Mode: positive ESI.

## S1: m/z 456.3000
{"Mz": [84.045, 85.028, 89.060, 91.064, 98.060, 99.044, 109.028, 127.039, 133.085, 145.050, 164.071, 172.133, 182.081, 183.102, 200.091, 200.128, 210.075, 228.087, 238.144, 254.138, 266.138, 267.140, 284.149, 340.212, 382.223, 396.274, 447.346, 456.295], "rel_int": [0.048, 0.034, 0.151, 0.032, 0.117, 0.189, 0.041, 0.323, 0.040, 0.035, 0.063, 0.037, 0.240, 0.047, 0.056, 0.311, 0.161, 0.241, 1.000, 0.031, 0.535, 0.067, 0.107, 0.368, 0.867, 0.179, 0.042, 0.050], "ion": ["C4H6NO+", "", "", "", "C5H8NO+", "C5H7O2+", "C6H5O2+", "C6H7O3+", "", "", "C9H10NO2+", "", "C9H12NO3+", "C10H15O3+", "C9H14NO4+", "C10H18NO3+", "C10H12NO4+", "C10H14NO5+", "C13H20NO3+", "", "C14H20NO4+", "", "C14H22NO5+", "C18H30NO5+", "C20H32NO6+ loss of C4H10O", "C22H38NO5+ loss of C2H4O2", "", "C24H42NO7+ precursor"]}
Annotation: Best ion formula, uncertain: C24H42NO7+. A better scan would help confirm this. (p = 0.67). Elutes at 5.3 min.

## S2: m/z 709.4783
{"Mz": [79.054, 81.070, 83.086, 91.054, 93.070, 95.085, 97.101, 105.070, 107.086, 109.101, 113.000, 119.085, 121.101, 123.117, 133.101, 134.982, 135.117, 149.132, 261.220, 440.206, 453.238, 496.267, 552.331, 575.506, 597.487, 608.393, 664.459, 709.478], "rel_int": [0.070, 0.255, 0.052, 0.065, 0.118, 0.252, 0.067, 0.064, 0.107, 0.115, 0.063, 0.083, 0.098, 0.089, 0.033, 0.635, 0.033, 0.032, 0.029, 0.055, 0.029, 0.122, 0.094, 0.149, 1.000, 0.063, 0.069, 0.245], "ion": ["C6H7+", "C6H9+", "C6H11+", "C7H7+", "C7H9+", "C7H11+", "C7H13+", "C8H9+", "C8H11+", "C8H13+", "", "C9H11+", "C9H13+", "C9H15+", "", "CH5NaO4P+", "", "", "", "", "", "", "", "", "", "", "", "C38H71NaO8P+ precursor"]}
Annotation: Ion formula C38H71NaO8P+; adduct and structure open. (p = 0.92). Elutes at 5.4 min.

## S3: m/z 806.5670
{"Mz": [79.054, 81.070, 83.086, 86.097, 93.070, 95.086, 97.101, 107.086, 109.101, 121.101, 123.117, 135.117, 146.982, 465.237, 467.254, 601.519, 623.501, 747.494, 806.567], "rel_int": [0.026, 0.094, 0.036, 0.399, 0.039, 0.087, 0.021, 0.024, 0.044, 0.039, 0.023, 0.033, 1.000, 0.025, 0.026, 0.107, 0.556, 0.308, 0.249], "ion": ["", "C6H9+", "", "C5H12N+", "", "C7H11+", "", "", "C8H13+", "", "", "", "C2H5NaO4P+", "", "", "", "", "C41H73NaO8P+ loss of C3H9N", "C44H82NNaO8P+ precursor"]}
Annotation: C44H82NNaO8P+; most likely C44H82NO8P as [M+Na]+. No structure assigned. (p = 0.82). Elutes at 5.5 min.

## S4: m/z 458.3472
{"Mz": [85.101, 87.044, 89.060, 91.054, 93.070, 121.065, 133.086, 135.080, 147.080, 149.096, 165.091, 177.113, 209.117, 227.127, 247.206, 271.155, 283.263, 291.231, 315.180, 335.258, 441.320, 447.343, 458.349], "rel_int": [0.229, 0.032, 0.826, 0.033, 0.064, 0.709, 0.607, 0.031, 0.090, 0.034, 0.473, 0.105, 0.215, 0.073, 0.151, 0.036, 0.335, 0.218, 1.000, 0.020, 0.249, 0.048, 0.035], "ion": ["C6H13+", "", "", "", "C7H9+", "C8H9O+", "", "", "C10H11O+", "", "C10H13O2+", "", "C12H17O3+", "C12H19O4+", "C17H27O+", "", "C18H35O2+", "", "C16H27O6+", "", "C25H45O6+ loss of NH3", "", "C25H48NO6+ precursor"]}
Annotation: [M+NH4]+ of C25H44O6; a weak lead is CCCCCCCCCc1ccc(OCCOCCOCCOCCOCCO)cc1 or something close to it. (p = 0.51). Elutes at 5.4 min.
Ranked candidates for C25H44O6 [M+NH4]+: CCCCCCC(C)(C)c1ccc(OCCOCCOCCOCCOCCO)cc1 (28%); CCCCCCCCCc1ccc(OCCOCCOCCOCCOCCO)cc1 (14%); none of these (58%)

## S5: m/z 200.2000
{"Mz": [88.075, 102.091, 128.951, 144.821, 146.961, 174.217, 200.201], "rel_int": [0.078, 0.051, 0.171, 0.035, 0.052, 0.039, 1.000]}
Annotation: Best ion formula, uncertain: C12H26NO+. Elutes at 5.1 min.

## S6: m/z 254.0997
{"Mz": [86.060, 87.044, 95.085, 101.060, 109.101, 172.097, 186.113, 194.079, 254.100], "rel_int": [0.032, 0.604, 0.023, 0.082, 0.022, 1.000, 0.099, 0.065, 0.178], "ion": ["", "C4H7O2+", "", "C5H9O2+", "", "C8H14NO3+ loss of C2H3NaO2", "C9H16NO3+ loss of CHNaO2", "C8H13NNaO3+ loss of C2H4O2", "C10H17NNaO5+ precursor"]}
Annotation: [M+Na]+ of C10H17NO5; best candidate, uncertain: 2-[acetyl(2-acetyloxyethyl)amino]ethyl acetate, CC(=O)OCCN(CCOC(C)=O)C(C)=O. (p = 0.65). Elutes at 5.2 min.
Ranked candidates for C10H17NO5 [M+Na]+: 2-[acetyl(2-acetyloxyethyl)amino]ethyl acetate, CC(=O)OCCN(CCOC(C)=O)C(C)=O (65%); none of these (35%)

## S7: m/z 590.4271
{"Mz": [85.101, 87.044, 89.060, 93.070, 121.065, 131.070, 133.086, 135.080, 147.081, 149.097, 163.112, 165.091, 175.096, 177.112, 191.106, 209.117, 221.139, 235.132, 247.205, 273.221, 291.231, 335.257, 359.206, 447.259, 447.345, 573.400, 590.425], "rel_int": [0.215, 0.177, 1.000, 0.047, 0.280, 0.054, 0.767, 0.049, 0.103, 0.060, 0.052, 0.185, 0.035, 0.195, 0.038, 0.082, 0.038, 0.047, 0.287, 0.039, 0.466, 0.080, 0.031, 0.104, 0.046, 0.176, 0.038], "ion": ["C6H13+", "C4H7O2+", "", "C7H9+", "C8H9O+", "C6H11O3+", "", "C9H11O+", "C10H11O+", "C10H13O+", "C11H15O+", "C10H13O2+", "", "", "", "C12H17O3+", "", "C14H19O3+", "C17H27O+", "", "C19H31O2+", "", "", "C22H39O9+", "C28H47O4+", "C31H57O9+ loss of NH3", "C31H60NO9+ precursor"]}
Annotation: [M+NH4]+ of C31H56O9; a weak lead is CCCCCCCCCc1ccc(OCCOCCOCCOCCOCCOCCOCCOCCO)cc1 or something close to it. (p = 0.52). Elutes at 5.4 min.
Ranked candidates for C31H56O9 [M+NH4]+: CCCCCCCCCc1ccc(OCCOCCOCCOCCOCCOCCOCCOCCO)cc1 (30%); CCCCCCC(C)(C)c1ccc(OCCOCCOCCOCCOCCOCCOCCOCCO)cc1 (20%); none of these (50%)

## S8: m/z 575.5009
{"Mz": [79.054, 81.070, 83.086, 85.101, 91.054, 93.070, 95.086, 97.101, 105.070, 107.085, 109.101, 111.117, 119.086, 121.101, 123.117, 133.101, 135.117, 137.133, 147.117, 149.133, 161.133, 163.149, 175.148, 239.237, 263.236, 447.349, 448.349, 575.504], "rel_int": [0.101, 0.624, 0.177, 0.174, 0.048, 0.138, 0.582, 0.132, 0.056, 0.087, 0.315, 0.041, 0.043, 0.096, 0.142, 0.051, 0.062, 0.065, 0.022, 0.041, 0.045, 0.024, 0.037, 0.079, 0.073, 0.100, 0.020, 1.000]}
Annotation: Formula candidates: C37H67O4+, score 0.42. Low-mass fragments fit 161.133 C12H17+, 149.133 C11H17+, 137.133 C10H17+, 135.117 C10H15+, 133.101 C10H13+, 123.117 C9H15+, 121.101 C9H13+, 119.086 C9H11+, 111.117 C8H15+, 109.101 C8H13+, 107.085 C8H11+, 105.070 C8H9+, 97.101 C7H13+, 95.086 C7H11+, 93.070 C7H9+, 91.054 C7H7+, 85.101 C6H13+, 83.086 C6H11+, 81.070 C6H9+, 79.054 C6H7+. Elutes at 5.4 min.

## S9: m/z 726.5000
{"Mz": [79.054, 81.070, 83.086, 91.054, 93.070, 95.086, 105.070, 107.085, 109.101, 113.000, 119.086, 121.101, 123.117, 131.086, 133.101, 135.117, 149.132, 161.133, 169.026, 261.222, 263.237, 447.344, 597.488, 685.439], "rel_int": [0.121, 0.284, 0.024, 0.054, 0.184, 0.272, 0.055, 0.097, 0.080, 0.024, 0.053, 0.125, 0.063, 0.031, 0.072, 0.071, 0.039, 0.046, 0.061, 0.044, 0.043, 0.020, 1.000, 0.078], "ion": ["C6H7+", "C6H9+", "", "C7H7+", "C7H9+", "C7H11+", "C8H9+", "C8H11+", "C8H13+", "", "C9H11+", "C9H13+", "C9H15+", "", "C10H13+", "C10H15+", "", "C12H17+", "C4H10O5P+", "C18H29O+", "C18H31O+", "", "", ""]}
Annotation: [M+NH4]+ of C40H69O8P; a weak lead is CCC=CCC=CCC=CCCCCCCCC(=O)OC(COC(=O)CCCCCCCC=CCC=CCCCCC)COP(=O)(O)OC or something close to it. (p = 0.66). Elutes at 5.3 min.
Ranked candidates for C40H69O8P [M+NH4]+: CCC=CCC=CCC=CCCCCCCCC(=O)OC(COC(=O)CCCCCCCC=CCC=CCCCCC)COP(=O)(O)OC (66%); CCC=CCC=CCC=CCCCCCCCCCC(=O)OC(COC(=O)CCCCCCCC=CCC=CCCC)COP(=O)(O)OC (4%); none of these (30%)

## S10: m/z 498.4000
{"Mz": [85.101, 87.044, 89.060, 100.000, 121.102, 129.143, 133.086, 153.170, 177.112, 205.196, 230.860, 281.185, 327.200, 366.971, 428.504, 481.369], "rel_int": [0.109, 0.057, 1.000, 0.048, 0.051, 0.045, 0.584, 0.046, 0.099, 0.051, 0.057, 0.060, 0.111, 0.066, 0.056, 0.070], "ion": ["C6H13+", "C4H7O2+", "C4H9O2+", "", "C9H13+", "", "C6H13O3+", "", "C8H17O4+", "C15H25+", "", "", "C14H31O8+", "", "", ""]}
Annotation: [M+NH4]+ of C25H52O8; a weak lead is CCCCCCCCCCCOCCOCCOCCOCCOCCOCCOCCO or something close to it. Class: Organooxygen compounds. (p = 0.52). Elutes at 5.4 min.
Ranked candidates for C25H52O8 [M+NH4]+: CCCCCCCCCCCOCCOCCOCCOCCOCCOCCOCCO (52%); none of these (48%)

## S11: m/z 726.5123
{"Mz": [79.054, 81.070, 83.086, 91.054, 93.070, 95.086, 97.101, 105.070, 107.085, 109.101, 113.000, 119.086, 121.101, 123.117, 131.086, 133.101, 135.117, 147.117, 149.133, 161.133, 169.026, 175.148, 597.488, 685.433], "rel_int": [0.124, 0.271, 0.038, 0.088, 0.200, 0.229, 0.042, 0.027, 0.105, 0.100, 0.020, 0.061, 0.130, 0.049, 0.026, 0.043, 0.099, 0.048, 0.044, 0.047, 0.079, 0.022, 1.000, 0.044], "ion": ["C6H7+", "C6H9+", "", "C7H7+", "C7H9+", "C7H11+", "C7H13+", "", "C8H11+", "C8H13+", "", "C9H11+", "C9H13+", "C9H15+", "", "C10H13+", "C10H15+", "C11H15+", "C11H17+", "C12H17+", "C4H10O5P+", "", "", ""]}
Annotation: [M+NH4]+ of C40H69O8P; a weak lead is CCC=CCC=CCC=CCCCCCCCC(=O)OC(COC(=O)CCCCCCCC=CCC=CCCCCC)COP(=O)(O)OC or something close to it. (p = 0.66). Elutes at 5.3 min.
Ranked candidates for C40H69O8P [M+NH4]+: CCC=CCC=CCC=CCCCCCCCC(=O)OC(COC(=O)CCCCCCCC=CCC=CCCCCC)COP(=O)(O)OC (66%); CCC=CCC=CCC=CCCCCCCCCCC(=O)OC(COC(=O)CCCCCCCC=CCC=CCCC)COP(=O)(O)OC (4%); none of these (30%)

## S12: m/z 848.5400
{"Mz": [81.070, 85.101, 86.097, 95.086, 109.101, 146.982, 190.137, 332.336, 390.466, 465.239, 502.329, 575.500, 597.486, 610.966, 638.326, 661.364, 661.484, 721.476, 780.552, 807.008], "rel_int": [0.097, 0.020, 0.417, 0.108, 0.029, 1.000, 0.022, 0.023, 0.022, 0.028, 0.042, 0.193, 0.594, 0.022, 0.027, 0.023, 0.025, 0.376, 0.787, 0.023], "ion": ["C6H9+", "", "C5H12N+", "C7H11+", "", "C2H5NaO4P+", "", "", "", "", "", "", "", "", "", "", "", "", "", ""]}
Annotation: Best ion formula, uncertain: C45H80NNaO10P+. This ion alone may not settle the call. (p = 0.83). Elutes at 5.2 min.

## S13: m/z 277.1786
{"Mz": [87.044, 147.044, 165.055, 172.097, 203.107, 221.118, 241.196, 259.170, 259.205, 277.178], "rel_int": [0.365, 0.729, 1.000, 0.632, 0.210, 0.499, 0.025, 0.056, 0.026, 0.076], "ion": ["C4H7O2+", "C9H7O2+ coumaroyl acylium", "C9H9O3+", "", "C13H15O2+ loss of C4H10O", "C13H17O3+ (*c1cc(C=CC(=O)O)cc(C(C)(C)C)c1O)", "", "C17H23O2+ loss of H2O", "", "C17H25O3+ precursor"]}
Annotation: Likely 3,5-Di-tert-butyl-4-hydroxycinnamic acid, (E)-, CC(C)(C)c1cc(C=CC(=O)O)cc(C(C)(C)C)c1O (C17H24O3, [M+H]+). (p = 0.71). Elutes at 5.1 min.
Ranked candidates for C17H24O3 [M+H]+: 3,5-Di-tert-butyl-4-hydroxycinnamic acid, (E)-, CC(C)(C)c1cc(C=CC(=O)O)cc(C(C)(C)C)c1O (71%); none of these (29%)

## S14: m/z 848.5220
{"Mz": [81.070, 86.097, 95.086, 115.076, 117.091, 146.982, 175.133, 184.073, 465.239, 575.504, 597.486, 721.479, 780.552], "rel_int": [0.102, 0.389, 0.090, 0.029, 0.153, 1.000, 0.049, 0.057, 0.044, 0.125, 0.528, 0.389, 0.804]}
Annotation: Low-mass fragments fit 95.086 C7H11+, 86.097 C5H12N+, 81.070 C6H9+. Elutes at 5.2 min.

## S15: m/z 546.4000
{"Mz": [85.101, 87.044, 89.060, 93.070, 117.055, 121.065, 131.071, 133.086, 135.080, 147.080, 149.096, 165.091, 177.112, 191.107, 195.102, 209.117, 221.138, 227.128, 235.131, 247.205, 255.123, 291.231, 315.180, 335.257, 359.207, 403.232, 447.348, 529.373], "rel_int": [0.203, 0.111, 1.000, 0.062, 0.038, 0.378, 0.033, 0.682, 0.057, 0.120, 0.080, 0.267, 0.232, 0.048, 0.050, 0.133, 0.038, 0.035, 0.034, 0.254, 0.083, 0.374, 0.037, 0.101, 0.020, 0.221, 0.075, 0.204], "ion": ["C6H13+", "C4H7O2+", "", "C7H9+", "", "C8H9O+", "", "", "C9H11O+", "C10H11O+", "C10H13O+", "C10H13O2+", "", "C12H15O2+", "C11H15O3+", "C12H17O3+", "", "", "", "C17H27O+", "C13H19O5+", "C19H31O2+", "", "", "", "C20H35O8+", "C28H47O4+ loss of CH9NO4", "C29H53O8+ loss of NH3"]}
Annotation: [M+NH4]+ of C29H52O8; a weak lead is CCCCCCCCCc1ccc(OCCOCCOCCOCCOCCOCCOCCO)cc1 or something close to it. Class: Benzene and substituted derivatives. (p = 0.52). Elutes at 5.4 min.
Ranked candidates for C29H52O8 [M+NH4]+: CCCCCCCCCc1ccc(OCCOCCOCCOCCOCCOCCOCCO)cc1 (22%); CCCCCCC(C)(C)c1ccc(OCCOCCOCCOCCOCCOCCOCCO)cc1 (18%); none of these (60%)

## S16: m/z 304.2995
{"Mz": [91.054, 212.237, 304.299], "rel_int": [0.389, 0.226, 1.000], "ion": ["C7H7+", "C14H30N+ loss of C7H8", "C21H38N+ precursor"]}
Annotation: Benzododecinium, CCCCCCCCCCCC[N+](C)(C)Cc1ccccc1 or a close isomer (C21H38N, [M]+). Class: Benzene and substituted derivatives. (p = 0.97). Elutes at 5.1 min.
Ranked candidates for C21H38N [M]+: Benzododecinium, CCCCCCCCCCCC[N+](C)(C)Cc1ccccc1 (97%); none of these (3%)

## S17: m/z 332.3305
{"Mz": [91.054, 240.269, 332.331], "rel_int": [0.407, 0.236, 1.000], "ion": ["C7H7+", "C16H34N+ loss of C7H8", "C23H42N+ precursor"]}
Annotation: Benzyl-dimethyl-tetradecylammonium, CCCCCCCCCCCCCC[N+](C)(C)Cc1ccccc1 or a close isomer (C23H42N, [M]+). Class: Benzene and substituted derivatives. (p = 0.97). Elutes at 5.4 min.
Ranked candidates for C23H42N [M]+: Benzyl-dimethyl-tetradecylammonium, CCCCCCCCCCCCCC[N+](C)(C)Cc1ccccc1 (97%); none of these (3%)

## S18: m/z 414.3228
{"Mz": [81.070, 85.101, 87.044, 89.060, 93.070, 95.085, 119.085, 121.065, 123.080, 133.086, 147.081, 165.091, 177.112, 179.915, 183.101, 209.116, 223.263, 225.112, 247.207, 271.154, 291.231, 397.296], "rel_int": [0.020, 0.176, 0.020, 0.489, 0.103, 0.022, 0.027, 0.700, 0.142, 0.263, 0.132, 0.570, 0.046, 0.020, 0.081, 0.134, 0.026, 0.160, 0.075, 1.000, 0.043, 0.140], "ion": ["", "C6H13+", "", "", "C7H9+", "", "", "C8H9O+", "C8H11O+", "", "C10H11O+", "C10H13O2+", "", "", "C10H15O3+", "C12H17O3+", "", "C12H17O4+", "", "C14H23O5+", "", "C23H41O5+ loss of NH3"]}
Annotation: C23H44NO5+; most likely C23H40O5 as [M+NH4]+. No structure assigned. (p = 0.99). Elutes at 5.4 min.
Ranked candidates for C23H40O5 [M+NH4]+: CCCCCCC(C)(C)c1ccc(OCCOCCOCCOCCO)cc1 (30%); none of these (70%)

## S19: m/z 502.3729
{"Mz": [85.101, 86.097, 87.044, 89.060, 93.070, 119.085, 121.065, 131.070, 133.086, 135.081, 147.081, 149.096, 165.091, 177.112, 194.822, 195.928, 209.117, 247.205, 253.145, 291.231, 335.259, 359.207, 371.665, 399.055, 447.349, 472.478, 485.347], "rel_int": [0.172, 0.029, 0.040, 1.000, 0.048, 0.031, 0.765, 0.029, 0.812, 0.036, 0.161, 0.109, 0.426, 0.213, 0.028, 0.030, 0.202, 0.216, 0.037, 0.426, 0.043, 0.547, 0.028, 0.032, 0.040, 0.031, 0.339], "ion": ["C6H13+", "", "C4H7O2+", "", "C7H9+", "", "C8H9O+", "", "", "", "C10H11O+", "C10H13O+", "C10H13O2+", "", "", "", "C12H17O3+", "C17H27O+", "", "", "", "C18H31O7+", "", "", "", "", "C27H49O7+ loss of NH3"]}
Annotation: [M+NH4]+ of C27H48O7; a weak lead is CCCCCCCCCc1ccc(OCCOCCOCCOCCOCCOCCO)cc1 or something close to it. (p = 0.51). Elutes at 5.4 min.
Ranked candidates for C27H48O7 [M+NH4]+: CCCCCCC(C)(C)c1ccc(OCCOCCOCCOCCOCCOCCO)cc1 (21%); CCCCCCCCCc1ccc(OCCOCCOCCOCCOCCOCCO)cc1 (14%); none of these (65%)

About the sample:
MS platform: Q-Exactive
Sample metadata: run type: blank
Dataset: Corn Time Laps II
